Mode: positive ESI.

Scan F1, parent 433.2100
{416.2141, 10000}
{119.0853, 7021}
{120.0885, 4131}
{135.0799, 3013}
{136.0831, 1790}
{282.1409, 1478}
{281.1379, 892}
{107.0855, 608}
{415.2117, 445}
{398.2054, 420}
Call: Small ions: 119.0853 C9H11+, 107.0855 C8H11+. tR 39 s.

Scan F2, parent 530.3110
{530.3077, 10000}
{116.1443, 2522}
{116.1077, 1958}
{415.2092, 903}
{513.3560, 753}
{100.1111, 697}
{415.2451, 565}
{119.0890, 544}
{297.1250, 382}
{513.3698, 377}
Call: Small ions: 116.1443 C7H18N+, 116.1077 C6H14NO+. tR 36 s.

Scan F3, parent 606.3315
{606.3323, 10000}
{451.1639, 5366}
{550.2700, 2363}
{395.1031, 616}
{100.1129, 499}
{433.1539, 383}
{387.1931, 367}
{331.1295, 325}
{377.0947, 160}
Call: Neutral losses: C4H8 to 550.2700. Small ions: 100.1129 C6H14N+. tR 50 s.

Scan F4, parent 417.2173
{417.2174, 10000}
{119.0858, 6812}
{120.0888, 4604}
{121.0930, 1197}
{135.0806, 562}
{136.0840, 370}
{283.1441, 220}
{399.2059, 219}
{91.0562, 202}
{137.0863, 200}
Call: Candidate ion formulas, none certain: C26H29N2O3+, score 0.78. Top candidate: [M+H]+ of C26H28N2O3. If C26H29N2O3+: peaks explained: 135.0806 C9H11O+, 119.0858 C9H11+. tR 36 s.

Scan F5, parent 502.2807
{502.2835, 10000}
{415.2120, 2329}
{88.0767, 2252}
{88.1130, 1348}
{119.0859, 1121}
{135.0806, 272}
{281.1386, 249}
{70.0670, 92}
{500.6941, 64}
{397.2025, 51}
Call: Small ions: 119.0859 C9H11+, 88.1130 C5H14N+. tR 43 s.

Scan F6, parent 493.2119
{451.1632, 10000} C19H33O8P2+ (loss of C3H6)
{493.2094, 8774} C22H39O8P2+ (precursor)
{395.1021, 4993} C15H25O8P2+ (loss of C7H14)
{331.1313, 3826}
{433.1485, 2129}
{387.1889, 2076}
{377.0916, 1268} C15H23O7P2+ (loss of C7H16O)
{339.0369, 648}
{175.0139, 555}
{321.0280, 540} C11H15O7P2+ (loss of C11H24O)
Call: Tentative composition C22H39O8P2+. Another ion of the same compound would help confirm this. tR 50 s.

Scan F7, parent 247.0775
{247.0772, 10000} C14H15O2S+ (precursor)
{91.0545, 5601} C7H7+ (loss of C7H8O2S)
{155.0131, 1971}
{133.0674, 1777}
{119.0856, 864} C9H11+ (loss of C5H4O2S)
{79.0558, 264}
Call: Tentative composition C14H15O2S+. Class: Benzene and substituted derivatives. This scan alone may not settle the call. tR 35 s.
Ranked candidates for C14H14O2S [M+H]+: 24% 1-methyl-4-(4-methylphenyl)sulfonylbenzene, Cc1ccc(S(=O)(=O)c2ccc(C)cc2)cc1; 76% something else

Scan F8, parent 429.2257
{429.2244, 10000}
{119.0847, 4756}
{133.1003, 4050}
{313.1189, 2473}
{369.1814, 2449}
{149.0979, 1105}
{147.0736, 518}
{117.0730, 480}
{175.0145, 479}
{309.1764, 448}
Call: Small ions: 133.1003 C10H13+, 119.0847 C9H11+. tR 46 s.

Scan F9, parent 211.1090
{98.9842, 10000} H4O4P+ (loss of C8H16)
{211.1068, 2551}
{80.9741, 1523} H2O3P+ (loss of C8H18O)
{155.0487, 547}
Call: Tentatively Di-n-butyl phosphate, CCCCOP(=O)(O)OCCCC or a related isomer (C8H19O4P, [M+H]+). tR 60 s.
Ranked candidates for C8H19O4P [M+H]+: 47% Di-n-butyl phosphate, CCCCOP(=O)(O)OCCCC; 9% bis(2-methylpropyl) hydrogen phosphate, CC(C)COP(=O)(O)OCC(C)C; 44% something else

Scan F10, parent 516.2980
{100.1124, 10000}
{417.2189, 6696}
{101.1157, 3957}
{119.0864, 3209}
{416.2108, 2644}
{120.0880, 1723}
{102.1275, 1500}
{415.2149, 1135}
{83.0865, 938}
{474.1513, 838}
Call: Small ions: 119.0864 C9H11+, 102.1275 C6H16N+, 100.1124 C6H14N+. tR 51 s.

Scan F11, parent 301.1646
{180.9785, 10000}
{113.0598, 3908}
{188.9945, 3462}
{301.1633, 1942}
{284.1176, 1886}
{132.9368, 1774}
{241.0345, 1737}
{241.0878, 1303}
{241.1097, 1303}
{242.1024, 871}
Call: Tentative composition C15H25O6+. This scan alone may not settle the call. tR 35 s.

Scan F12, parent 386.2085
{369.1815, 10000} C19H30O5P+ (loss of NH3)
{313.1201, 8320} C15H22O5P+ (loss of C4H11N)
{386.2104, 1698} C19H33NO5P+ (precursor)
{257.0581, 959} C11H14O5P+ (loss of C8H19N)
{83.0501, 648} C5H7O+
{175.0154, 553} C6H8O4P+
{120.0218, 526}
{224.0821, 399}
{227.0466, 323}
{133.0647, 258}
Call: Tentative composition C19H33NO5P+. tR 48 s.

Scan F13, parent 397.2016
{397.2006, 10000} C24H29O5+ (precursor)
{119.0847, 6489} C9H11+
{263.1254, 413}
{133.0660, 370}
{263.1396, 315}
{199.1123, 308} C14H15O+ (loss of C10H14O4)
{69.0360, 151}
{176.1289, 145}
{247.1290, 143}
{181.0984, 139}
Call: Composition C24H29O5+; not identified further. This scan alone may not settle the call. tR 38 s.

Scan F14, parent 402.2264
{133.0648, 10000} C9H9O+
{251.1272, 6846} C14H19O4+ (loss of C9H13NO)
{385.2006, 2251} C23H29O5+ (loss of NH3)
{171.1166, 649} C13H15+
{402.2225, 597}
{367.1889, 353}
{235.1337, 347}
{105.0697, 321}
{339.2009, 282}
{156.0930, 226}
Call: Tentative composition C23H32NO5+. tR 53 s.

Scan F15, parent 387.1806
{387.1831, 10000} C22H27O6+ (precursor)
{105.0695, 5527} C8H9+
{331.1291, 3208}
{175.0138, 1159}
{121.0638, 982}
{267.1211, 365}
{275.0636, 350}
{281.1003, 285}
{77.0394, 232} C6H5+
{369.1743, 211}
Call: [M+H]+ of C22H26O6; best candidate, uncertain: Cc1ccc(C2OC3COC(c4ccc(C)cc4)OC3C(C(O)CO)O2)cc1. tR 38 s.
Ranked candidates for C22H26O6 [M+H]+: 51% Cc1ccc(C2OC3COC(c4ccc(C)cc4)OC3C(C(O)CO)O2)cc1; 5% Cc1ccc(C2OCC(C(O)C(O)C3COC(c4ccc(C)cc4)O3)O2)cc1; 44% something else

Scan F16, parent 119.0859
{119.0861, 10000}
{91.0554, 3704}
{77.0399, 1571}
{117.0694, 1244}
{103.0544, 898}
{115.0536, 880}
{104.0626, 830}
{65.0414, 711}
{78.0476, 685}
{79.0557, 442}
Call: Tentative composition C9H11+. Possibly formed in the source. tR 40 s.

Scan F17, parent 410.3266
{357.2789, 10000} C24H37O2+ (loss of 2 H2O + NH3)
{410.3274, 3391} C24H44NO4+ (precursor)
{375.2872, 1493}
{339.2654, 1104}
{215.1794, 389}
{321.2540, 369}
{195.1370, 332}
{247.1698, 299}
{275.1974, 284}
{393.2979, 267}
Call: [M+NH4]+ of C24H40O4; probably Deoxycholic acid, CC(CCC(=O)O)C1CCC2C3CCC4CC(O)CCC4(C)C3CC(O)C12C or a near isomer. This scan alone may not settle the call. tR 39 s.
Ranked candidates for C24H40O4 [M+NH4]+: 30% Deoxycholic acid, CC(CCC(=O)O)C1CCC2C3CCC4CC(O)CCC4(C)C3CC(O)C12C; 6% ChenoDeoxyCholic acid, CC(CCC(=O)O)C1CCC2C3C(O)CC4CC(O)CCC4(C)C3CCC12C; 6% Hyodeoxycholic acid, CC(CCC(=O)O)C1CCC2C3CC(O)C4CC(O)CCC4(C)C3CCC12C; 4% CC(CCC(=O)O)C1CCC2C3CCC4CC(O)CCC4(C)C3C(O)CC12C; 3% 1beta,3alpha-Dihydroxy-5beta-cholan-24-oic Acid, CC(CCC(=O)O)C1CCC2C3CCC4CC(O)CC(O)C4(C)C3CCC12C; 51% something else

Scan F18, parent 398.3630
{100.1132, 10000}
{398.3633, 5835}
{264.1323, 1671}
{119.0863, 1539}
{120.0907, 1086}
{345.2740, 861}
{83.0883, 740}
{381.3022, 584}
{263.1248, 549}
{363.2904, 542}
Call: Tentative composition C24H48NO3+. This scan alone may not settle the call. tR 58 s.

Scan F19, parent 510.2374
{493.2097, 10000} C22H39O8P2+ (loss of NH3)
{451.1645, 9512} C19H33O8P2+ (loss of C3H9N)
{395.1024, 2671} C15H25O8P2+ (loss of C7H17N)
{331.1307, 2389}
{510.2404, 2240} C22H42NO8P2+ (precursor)
{433.1528, 1759} C19H31O7P2+ (loss of C3H11NO)
{387.1928, 1587}
{377.0895, 1122}
{175.0165, 361}
{369.1845, 306}
Call: Likely formula C22H38O8P2 ([M+NH4]+, ion C22H42NO8P2+). tR 49 s.

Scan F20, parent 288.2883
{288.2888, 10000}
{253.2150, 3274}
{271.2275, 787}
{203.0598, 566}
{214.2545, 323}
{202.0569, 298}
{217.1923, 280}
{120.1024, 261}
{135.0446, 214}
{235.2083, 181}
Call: Tentative composition C17H38NO2+. tR 37 s.

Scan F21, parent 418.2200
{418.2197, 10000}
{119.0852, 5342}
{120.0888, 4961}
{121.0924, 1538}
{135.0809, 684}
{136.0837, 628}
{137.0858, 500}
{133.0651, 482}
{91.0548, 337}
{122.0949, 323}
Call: Small ions: 135.0809 C9H11O+, 119.0852 C9H11+, 91.0548 C7H7+. tR 46 s.

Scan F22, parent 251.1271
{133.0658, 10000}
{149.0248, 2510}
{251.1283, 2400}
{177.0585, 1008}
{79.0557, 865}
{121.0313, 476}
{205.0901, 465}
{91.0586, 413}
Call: Candidate ion formulas, none certain: C14H19O4+, score 0.48. tR 53 s.

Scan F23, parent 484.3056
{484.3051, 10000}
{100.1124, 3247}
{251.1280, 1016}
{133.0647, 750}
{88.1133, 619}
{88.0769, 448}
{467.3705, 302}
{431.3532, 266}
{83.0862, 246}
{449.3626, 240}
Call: Candidate ion formulas, none certain: C29H42NO5+, score 0.53. Top candidate: [M+H]+ of C29H41NO5. If C29H42NO5+: main product ions: 251.1280 C14H19O4+, 133.0647 C9H9O+, 100.1124 C6H14N+, 83.0862 C6H11+. tR 56 s.

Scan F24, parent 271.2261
{253.2153, 10000} C16H29O2+ (loss of H2O)
{271.2294, 2274} C16H31O3+ (precursor)
{254.1457, 1523}
{211.1071, 1440}
{217.1986, 1148}
{161.1321, 1078}
{135.0780, 988}
{229.1161, 964}
{81.0706, 956} C6H9+ (loss of C10H22O3)
{57.0750, 722}
Call: Tentative composition C16H31O3+. tR 40 s.
Ranked candidates for C16H30O3 [M+H]+: 6% 4-keto palmitic acid, CCCCCCCCCCCCC(=O)CCC(=O)O; 4% 8-Oxohexadecanoic acid, CCCCCCCCC(=O)CCCCCCC(=O)O; 90% something else

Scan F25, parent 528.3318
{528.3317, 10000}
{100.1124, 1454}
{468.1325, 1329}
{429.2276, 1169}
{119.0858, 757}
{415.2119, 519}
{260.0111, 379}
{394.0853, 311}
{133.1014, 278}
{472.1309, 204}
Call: Small ions: 133.1014 C10H13+, 119.0858 C9H11+, 100.1124 C6H14N+. tR 51 s.

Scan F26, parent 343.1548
{163.0759, 10000} C10H11O2+ (loss of C10H12O3)
{302.1497, 4177} C18H22O4+•
{105.0346, 1539}
{282.9812, 505}
Call: [M+H]+ of C20H22O5; best candidate, uncertain: Di(propylene glycol) dibenzoate, CC(COCC(C)OC(=O)c1ccccc1)OC(=O)c1ccccc1. tR 61 s.
Ranked candidates for C20H22O5 [M+H]+: 68% Di(propylene glycol) dibenzoate, CC(COCC(C)OC(=O)c1ccccc1)OC(=O)c1ccccc1; 9% 2-(2-benzoyloxypropoxy)propyl benzoate, CC(COC(=O)c1ccccc1)OCC(C)OC(=O)c1ccccc1; 8% 3-(3-benzoyloxypropoxy)propyl benzoate, O=C(OCCCOCCCOC(=O)c1ccccc1)c1ccccc1; 8% 2-(1-benzoyloxypropan-2-yloxy)propyl benzoate, CC(COC(=O)c1ccccc1)OC(C)COC(=O)c1ccccc1; 7% something else

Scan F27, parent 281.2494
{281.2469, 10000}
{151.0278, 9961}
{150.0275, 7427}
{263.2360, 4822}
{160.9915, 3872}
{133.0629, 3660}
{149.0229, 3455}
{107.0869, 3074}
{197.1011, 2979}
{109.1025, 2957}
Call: No confident match or formula. tR 61 s.

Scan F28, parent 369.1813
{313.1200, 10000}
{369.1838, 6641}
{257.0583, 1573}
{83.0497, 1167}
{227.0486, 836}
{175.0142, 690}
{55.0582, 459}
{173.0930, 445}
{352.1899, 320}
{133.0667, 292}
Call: Neutral losses: C4H8 to 313.1200. Small ions: 83.0497 C5H7O+. tR 50 s.

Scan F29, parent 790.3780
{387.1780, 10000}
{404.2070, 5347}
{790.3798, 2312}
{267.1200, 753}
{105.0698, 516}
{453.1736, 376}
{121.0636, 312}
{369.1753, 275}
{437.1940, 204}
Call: Tentative composition C44H56NO12+. Another ion of the same compound would help confirm this. tR 33 s.

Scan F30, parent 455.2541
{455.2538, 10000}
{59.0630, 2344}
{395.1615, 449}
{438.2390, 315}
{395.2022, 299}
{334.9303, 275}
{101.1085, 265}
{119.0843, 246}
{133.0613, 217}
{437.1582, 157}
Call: Tentative composition C26H35N2O5+. Another ion of the same compound would help confirm this. tR 58 s.

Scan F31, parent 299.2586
{281.2477, 10000} C18H33O2+ (loss of H2O)
{187.0027, 4128}
{299.2588, 2617} C18H35O3+ (precursor)
{130.9387, 2098}
{243.0637, 1680}
{263.2406, 1324}
{253.2520, 1321} C17H33O+ (loss of CH2O2)
{245.2301, 1174}
{239.1375, 869}
{95.0850, 822} C7H11+
Call: Tentative composition C18H35O3+. This scan alone may not settle the call. tR 61 s.
Ranked candidates: 18% FA 18:1+1O, CCCCCCCCC1OC1CCCCCCCC(=O)O as [M+H]+; 5% 10-Oxooctadecanoic acid, CCCCCCCCC(=O)CCCCCCCCC(=O)O as [M+H]+; 3% 9,10-Dihydroxystearic acid, CCCCCCCCC(O)C(O)CCCCCCCC(=O)O as [M+H-H2O]+; 74% something else

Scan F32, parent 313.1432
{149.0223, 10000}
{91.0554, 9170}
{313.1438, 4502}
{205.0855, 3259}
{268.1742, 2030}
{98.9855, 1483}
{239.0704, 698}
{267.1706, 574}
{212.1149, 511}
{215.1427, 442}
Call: Composition C19H21O4+; not identified further. This scan alone may not settle the call. tR 61 s.

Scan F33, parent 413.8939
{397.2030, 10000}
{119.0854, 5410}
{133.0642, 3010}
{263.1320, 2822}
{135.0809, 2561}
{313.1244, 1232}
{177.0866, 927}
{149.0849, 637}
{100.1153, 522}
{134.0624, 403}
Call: Reads as inorganic or metal-containing ion. This scan alone may not settle the call. tR 45 s.

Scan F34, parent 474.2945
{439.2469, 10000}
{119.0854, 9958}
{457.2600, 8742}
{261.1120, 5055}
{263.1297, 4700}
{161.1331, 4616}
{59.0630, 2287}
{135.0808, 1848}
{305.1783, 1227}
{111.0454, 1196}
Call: Small ions: 161.1331 C12H17+, 135.0808 C9H11O+, 119.0854 C9H11+. tR 59 s.

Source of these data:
Sample origin: Homo sapiens
Study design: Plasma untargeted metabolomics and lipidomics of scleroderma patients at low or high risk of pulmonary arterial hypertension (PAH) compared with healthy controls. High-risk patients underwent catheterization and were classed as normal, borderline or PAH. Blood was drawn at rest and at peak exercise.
Clinical group: scleroderma, low risk of PAH
Material: plasma
Treatment: peak exercise
Method: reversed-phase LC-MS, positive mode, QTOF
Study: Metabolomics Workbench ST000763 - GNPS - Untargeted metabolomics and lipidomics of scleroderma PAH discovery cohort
